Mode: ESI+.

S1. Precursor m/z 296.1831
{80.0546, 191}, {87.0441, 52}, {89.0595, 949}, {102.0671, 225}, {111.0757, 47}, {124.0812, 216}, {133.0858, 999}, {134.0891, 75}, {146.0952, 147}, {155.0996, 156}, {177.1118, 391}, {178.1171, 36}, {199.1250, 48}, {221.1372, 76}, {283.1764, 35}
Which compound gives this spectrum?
Low-mass fragments fit 89.0595 C4H9O2+, 87.0441 C4H7O2+. No confident formula. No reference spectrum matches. tR 183 s.

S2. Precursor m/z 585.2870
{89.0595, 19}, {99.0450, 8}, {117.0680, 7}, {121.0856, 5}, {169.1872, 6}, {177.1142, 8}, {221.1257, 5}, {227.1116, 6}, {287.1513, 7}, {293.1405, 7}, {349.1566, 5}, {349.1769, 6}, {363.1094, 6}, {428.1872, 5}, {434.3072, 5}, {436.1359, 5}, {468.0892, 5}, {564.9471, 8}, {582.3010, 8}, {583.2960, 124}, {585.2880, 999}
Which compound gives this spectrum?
Tentative composition C24H50KO13+. A better scan would help confirm this. tR 177 s.

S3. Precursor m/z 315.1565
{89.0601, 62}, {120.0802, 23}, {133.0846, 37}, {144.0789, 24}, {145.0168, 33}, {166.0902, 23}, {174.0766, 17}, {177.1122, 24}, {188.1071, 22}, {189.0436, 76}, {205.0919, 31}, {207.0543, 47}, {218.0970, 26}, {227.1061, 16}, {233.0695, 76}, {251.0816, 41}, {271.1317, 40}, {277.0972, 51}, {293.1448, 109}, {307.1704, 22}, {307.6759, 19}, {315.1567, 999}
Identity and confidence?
Low-mass fragments fit 120.0802 C8H10N+, 89.0601 C4H9O2+. No confident formula. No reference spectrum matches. tR 182 s.

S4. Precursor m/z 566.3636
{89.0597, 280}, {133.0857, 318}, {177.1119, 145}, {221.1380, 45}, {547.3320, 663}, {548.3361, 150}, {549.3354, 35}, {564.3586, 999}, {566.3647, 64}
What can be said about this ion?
Low-mass fragments fit 89.0597 C4H9O2+. No confident formula. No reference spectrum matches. tR 180 s.

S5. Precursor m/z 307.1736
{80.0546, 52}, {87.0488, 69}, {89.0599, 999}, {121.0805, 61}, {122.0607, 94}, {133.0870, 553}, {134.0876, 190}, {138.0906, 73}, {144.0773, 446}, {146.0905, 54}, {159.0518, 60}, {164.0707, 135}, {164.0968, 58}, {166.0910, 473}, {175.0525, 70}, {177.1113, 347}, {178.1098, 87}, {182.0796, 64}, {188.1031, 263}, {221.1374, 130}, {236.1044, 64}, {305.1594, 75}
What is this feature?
Low-mass fragments fit 89.0599 C4H9O2+. No confident formula. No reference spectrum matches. tR 183 s.

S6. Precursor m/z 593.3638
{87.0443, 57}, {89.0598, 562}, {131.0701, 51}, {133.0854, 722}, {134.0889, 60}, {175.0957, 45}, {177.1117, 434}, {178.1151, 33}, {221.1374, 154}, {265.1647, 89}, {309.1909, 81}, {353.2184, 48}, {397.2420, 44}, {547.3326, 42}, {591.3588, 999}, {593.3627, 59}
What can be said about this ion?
Low-mass fragments fit 131.0701 C6H11O3+, 89.0598 C4H9O2+, 87.0443 C4H7O2+. No confident formula. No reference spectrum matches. tR 182 s.

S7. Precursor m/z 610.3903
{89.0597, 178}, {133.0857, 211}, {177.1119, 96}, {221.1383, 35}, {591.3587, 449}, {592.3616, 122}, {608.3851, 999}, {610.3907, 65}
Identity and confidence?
Low-mass fragments fit 89.0597 C4H9O2+. No confident formula. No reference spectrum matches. tR 184 s.

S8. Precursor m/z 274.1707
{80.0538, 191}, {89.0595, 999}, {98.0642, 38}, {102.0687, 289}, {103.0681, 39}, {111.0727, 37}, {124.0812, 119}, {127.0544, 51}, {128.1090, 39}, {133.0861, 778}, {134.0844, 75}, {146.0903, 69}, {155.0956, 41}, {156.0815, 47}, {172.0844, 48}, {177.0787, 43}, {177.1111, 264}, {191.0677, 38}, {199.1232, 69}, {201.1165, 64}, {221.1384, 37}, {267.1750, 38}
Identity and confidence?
No confident formula. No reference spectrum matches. tR 178 s.

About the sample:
Source: Homo sapiens
Mass spectrometer: maXis impact HD
Preparation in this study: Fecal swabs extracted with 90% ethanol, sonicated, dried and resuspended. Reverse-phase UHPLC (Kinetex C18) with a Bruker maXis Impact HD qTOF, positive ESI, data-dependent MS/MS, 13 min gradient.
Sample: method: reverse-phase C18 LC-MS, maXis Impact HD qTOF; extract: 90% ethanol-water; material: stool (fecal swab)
Title: American Gut Phase 1 - Metabolomics
Tags: human, stool, fecal, metabolome
Accession: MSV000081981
